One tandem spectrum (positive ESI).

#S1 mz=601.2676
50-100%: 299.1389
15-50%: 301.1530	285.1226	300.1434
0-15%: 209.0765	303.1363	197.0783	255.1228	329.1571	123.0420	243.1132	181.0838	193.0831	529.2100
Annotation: Tentative composition C33H37N4O7+. A better scan would help confirm this. Observed at 327 s.
Peaks:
243.1132 = C14H15N2O2+
255.1228 = C13H19O5+
285.1226 = C16H17N2O3+
299.1389 = C17H19N2O3+
301.1530 = C14H23NO6+•
303.1363 = C19H17N3O+•

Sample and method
Species named by the depositors: Homo sapiens
Mass spectrometer: maXis
Method: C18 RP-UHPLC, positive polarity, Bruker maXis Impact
Extract: ethanol
Dataset: CIAO C18-LC-MS/MS Positive Polarity
MassIVE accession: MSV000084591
